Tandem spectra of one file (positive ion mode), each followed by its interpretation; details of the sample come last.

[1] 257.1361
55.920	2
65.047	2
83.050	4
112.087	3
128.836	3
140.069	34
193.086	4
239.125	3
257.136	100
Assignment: Low-mass fragments fit 112.087 C5H10N3+. RT = 1.2 min

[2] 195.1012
56.965	4
58.066	7
79.055	6	C6H7+ (C5H8O3 lost)
89.060	2
91.054	6	C7H7+ (C4H8O3 lost)
93.070	10	C7H9+ (C4H6O3 lost)
105.070	11	C8H9+ (C3H6O3 lost)
107.049	5	C7H7O+ (C4H8O2 lost)
107.086	44	C8H11+ (C3H4O3 lost)
121.065	2	C8H9O+ (C3H6O2 lost)
121.101	11	C9H13+ (C2H2O3 lost)
131.086	30	C10H11+ (CH2O2 + H2O lost)
133.101	10	C10H13+ (CH2O3 lost)
135.044	29	C8H7O2+ (C3H8O lost)
135.081	31	C9H11O+ (C2H4O2 lost)
136.048	5
138.067	5	C8H10O2+•
149.060	4	C9H9O2+ (C2H6O lost)
149.096	46	C10H13O+ (CH2O2 lost)
153.091	8	C9H13O2+ (C2H2O lost)
159.081	7	C11H11O+ (2 H2O lost)
177.091	41	C11H13O2+ (H2O lost)
195.102	100	C11H15O3+ precursor
Assignment: Likely formula C11H14O3 ([M+H]+, ion C11H15O3+). RT = 1.3 min.
Ranked candidates for C11H14O3 [M+H]+: Galiellalactone, CC1C=C2C(=O)OC3CCC(C1)C23O, p=0.19; Dehydrololiolide, (R)-, CC1(C)CC(=O)CC2(C)OC(=O)C=C12, p=0.06; 4a,5-dimethyl-4,5,6,7-tetrahydroisochromene-1,3-dione, CC1CCC=C2C(=O)OC(=O)CC21C, p=0.04; 8-methyl-2-oxatricyclo[6.3.0.01,5]undecane-3,9-dione, CC12CCC3CC(=O)OC31CCC2=O, p=0.03; not listed, p=0.68

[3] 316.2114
58.066	5	C3H8N+
84.081	9	C5H10N+
87.044	5	C4H7O2+
123.117	8	C9H15+ (C7H15NO5 lost)
124.116	5
159.065	31	C7H11O4+ (C9H19NO lost)
176.093	7
186.043	5
208.894	5
216.123	100	C10H18NO4+ (C6H12O lost)
242.890	5
316.212	100	C16H30NO5+ precursor
Assignment: Tentatively COC(=O)CCC(=O)OCCN1C(C)(C)CC(O)CC1(C)C (C16H29NO5, [M+H]+). RT = 1.3 min.
Ranked candidates for C16H29NO5 [M+H]+: COC(=O)CCC(=O)OCCN1C(C)(C)CC(O)CC1(C)C, p=0.62; C=C(CC(=O)OC)OOCCN1C(C)(C)CC(O)CC1(C)C, p=0.06; COC(=O)CCC(=O)OCCN1C(C)(C)CCC(O)C1(C)C, p=0.03; not listed, p=0.29

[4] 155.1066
55.055	5	C4H7+ (C5H8O2 lost)
56.965	17
67.055	13	C5H7+ (C4H8O2 lost)
69.070	14	C5H9+ (C4H6O2 lost)
71.049	32	C4H7O+ (C5H8O lost)
72.937	54
79.054	9	C6H7+ (C3H8O2 lost)
81.070	16	C6H9+ (C3H6O2 lost)
83.049	6	C5H7O+ (C4H8O lost)
85.065	16	C5H9O+ (C4H6O lost)
90.948	22
93.070	15	C7H9+ (C2H6O2 lost)
95.049	31	C6H7O+ (C3H8O lost)
95.086	49	C7H11+ (C2H4O2 lost)
97.028	7	C5H5O2+ (C4H10 lost)
97.065	100	C6H9O+ (C3H6O lost)
98.068	5
99.044	92	C5H7O2+ (C4H8 lost)
107.086	5	C8H11+ (CH4O2 lost)
108.958	6
109.065	32	C7H9O+ (C2H6O lost)
109.101	19	C8H13+ (CH2O2 lost)
111.044	17	C6H7O2+ (C3H8 lost)
111.081	7	C7H11O+ (C2H4O lost)
113.964	79
127.039	32
127.075	5	C7H11O2+ (C2H4 lost)
131.974	43
132.958	6
137.060	6
137.096	19	C9H13O+ (H2O lost)
140.047	9
155.107	96	C9H15O2+ precursor
Assignment: Likely formula C9H14O2 ([M+H]+, ion C9H15O2+). RT = 1.3 min

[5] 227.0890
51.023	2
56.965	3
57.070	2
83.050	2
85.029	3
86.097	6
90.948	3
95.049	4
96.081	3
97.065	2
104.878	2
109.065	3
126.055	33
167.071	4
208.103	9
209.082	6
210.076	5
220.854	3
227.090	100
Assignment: Low-mass fragments fit 97.065 C6H9O+, 96.081 C6H10N+, 85.029 C4H5O2+, 83.050 C5H7O+, 57.070 C4H9+, 51.023 C4H3+. RT = 1.4 min

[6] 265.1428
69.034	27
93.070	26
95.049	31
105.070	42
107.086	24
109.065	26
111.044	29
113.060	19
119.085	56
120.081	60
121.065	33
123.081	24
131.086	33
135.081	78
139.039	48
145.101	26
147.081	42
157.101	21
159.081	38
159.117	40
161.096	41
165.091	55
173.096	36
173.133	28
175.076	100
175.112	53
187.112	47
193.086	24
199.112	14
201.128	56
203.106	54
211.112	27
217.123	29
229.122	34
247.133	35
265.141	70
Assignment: Neutral losses: H2O to 247.133, 2 H2O to 229.122, CH2O2 + H2O to 201.128, C6H10O4 to 119.085. Low-mass fragments fit 173.133 C13H17+, 159.117 C12H15+, 157.101 C12H13+, 145.101 C11H13+, 139.039 C7H7O3+, 135.081 C9H11O+, 131.086 C10H11+, 123.081 C8H11O+, 121.065 C8H9O+, 120.081 C8H10N+, 119.085 C9H11+, 113.060 C6H9O2+, 111.044 C6H7O2+, 109.065 C7H9O+, 107.086 C8H11+, 105.070 C8H9+, 95.049 C6H7O+, 93.070 C7H9+, 69.034 C4H5O+. Commonly read as 120.081 (phenylalanine immonium), though other structures fit. RT = 1.5 min

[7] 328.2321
55.892	4
89.060	100	C4H9O2+
91.075	4	C4H11O2+
133.086	86	C6H13O3+ (C8H21NO4 lost)
163.838	4
177.112	27	C8H17O4+ (C6H17NO3 lost)
227.023	19
283.175	77	C12H27O7+ (C2H7N lost)
284.181	5
Assignment: Tentatively CCOCCOCCOCCOCCOCCOCCO (C14H30O7, [M+NH4]+). Class: Organooxygen compounds. RT = 1.5 min.
Ranked candidates for C14H30O7 [M+NH4]+: CCOCCOCCOCCOCCOCCOCCO, p=0.62; not listed, p=0.38

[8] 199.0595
56.965	8
74.097	17
95.049	29	C6H7O+ (C3H4O4 lost)
123.044	13	C7H7O2+ (C2H4O3 lost)
140.047	100	C7H8O3+•
155.070	18	C8H11O3+ (CO2 lost)
156.094	11
171.117	12
181.049	7	C9H9O4+ (H2O lost)
189.043	9
Assignment: [M+H]+ of C9H10O5; a weak lead is Syringic acid, COc1cc(C(=O)O)cc(OC)c1O or something close to it. Class: Benzene and substituted derivatives. RT = 1.5 min.
Ranked candidates for C9H10O5 [M+H]+: Syringic acid, COc1cc(C(=O)O)cc(OC)c1O, p=0.33; 3-Hydroxy-4,5-dimethoxybenzoic acid, COc1cc(C(=O)O)cc(O)c1OC, p=0.19; not listed, p=0.48

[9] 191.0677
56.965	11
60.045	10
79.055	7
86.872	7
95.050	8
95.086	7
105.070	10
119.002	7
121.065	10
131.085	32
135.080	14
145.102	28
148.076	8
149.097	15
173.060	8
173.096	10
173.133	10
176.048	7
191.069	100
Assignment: The ion is C9H12NaO3+. This ion alone may not settle the call. RT = 1.6 min

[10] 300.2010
58.033	6
70.066	10
84.087	5
89.060	100	C4H9O2+
89.936	6
96.961	7
133.086	70	C6H13O3+ (C6H17NO4 lost)
177.113	25
181.049	11
183.102	8	C10H15O3+ (C2H15NO4 lost)
241.104	8
251.125	33
252.129	8
281.135	43
282.140	11
283.175	35	C12H27O7+ (NH3 lost)
Assignment: [M+NH4]+ of C12H26O7, probably Hexaethylene glycol, OCCOCCOCCOCCOCCOCCO. Class: Organooxygen compounds. This scan alone may not settle the call. RT = 1.6 min.
Ranked candidates for C12H26O7 [M+NH4]+: Hexaethylene glycol, OCCOCCOCCOCCOCCOCCO, p=0.87; not listed, p=0.13

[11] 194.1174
58.066	15	C3H8N+ (C8H8O2 lost)
95.049	4	C6H7O+ (C5H9NO lost)
119.086	7	C9H11+ (C2H5NO2 lost)
135.044	62	C8H7O2+ (C3H9N lost)
149.096	4	C10H13O+ (CH3NO lost)
188.925	10
194.118	100	C11H16NO2+ precursor
Assignment: [M]+ of C11H16NO2; a weak lead is (4-carboxyphenyl)methyl-trimethylazanium, C[N+](C)(C)Cc1ccc(C(=O)O)cc1 or something close to it. RT = 1.6 min.
Ranked candidates for C11H16NO2 [M]+: (4-carboxyphenyl)methyl-trimethylazanium, C[N+](C)(C)Cc1ccc(C(=O)O)cc1, p=0.48; (3-carboxyphenyl)methyl-trimethylazanium, C[N+](C)(C)Cc1cccc(C(=O)O)c1, p=0.03; not listed, p=0.49

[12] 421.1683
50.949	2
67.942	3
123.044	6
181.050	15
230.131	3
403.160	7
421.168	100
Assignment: Neutral losses: H2O to 403.160. Tentative formulas, best first: C18H29O11+ (77% of fragment height). The first would be C18H28O11 as [M+H]+. Under C18H29O11+: main product ions: 403.160 C18H27O10+, 181.050 C9H9O4+, 123.044 C7H7O2+. RT = 1.6 min

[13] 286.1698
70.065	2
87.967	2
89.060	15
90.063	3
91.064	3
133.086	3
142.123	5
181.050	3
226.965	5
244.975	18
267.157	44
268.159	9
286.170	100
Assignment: Low-mass fragments fit 142.123 C8H16NO+. RT = 1.6 min

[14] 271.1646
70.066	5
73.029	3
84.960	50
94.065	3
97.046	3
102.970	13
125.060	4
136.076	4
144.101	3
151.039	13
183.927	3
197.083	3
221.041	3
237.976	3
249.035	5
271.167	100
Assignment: The ion is C13H23N2O4+. This scan alone may not settle the call. RT = 1.7 min

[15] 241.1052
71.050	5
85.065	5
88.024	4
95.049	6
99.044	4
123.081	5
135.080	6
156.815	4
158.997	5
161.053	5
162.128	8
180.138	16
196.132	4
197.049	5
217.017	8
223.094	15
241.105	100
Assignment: Neutral losses: H2O to 223.094, C6H10O4 to 95.049. Low-mass fragments fit 135.080 C9H11O+, 99.044 C5H7O2+, 85.065 C5H9O+, 71.050 C4H7O+. RT = 1.7 min

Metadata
Organism or sample type: Homo sapiens
Acquired on: Q Exactive
Study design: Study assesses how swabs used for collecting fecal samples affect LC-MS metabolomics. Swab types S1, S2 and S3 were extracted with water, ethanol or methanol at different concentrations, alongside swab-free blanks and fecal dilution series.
Preparation in this study: Swabs extracted with 100% water, 50% or 90% ethanol, or 50% or 90% methanol; C18 reversed-phase UHPLC, Q Exactive, positive mode LC-MS/MS.
Material: feces
Extract: 50% methanol
Method: C18 RP-UHPLC Q Exactive positive
Swab type: S2
Study: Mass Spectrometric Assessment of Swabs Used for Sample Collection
Tags: Swab, metabolomics, GNPS, feces
MassIVE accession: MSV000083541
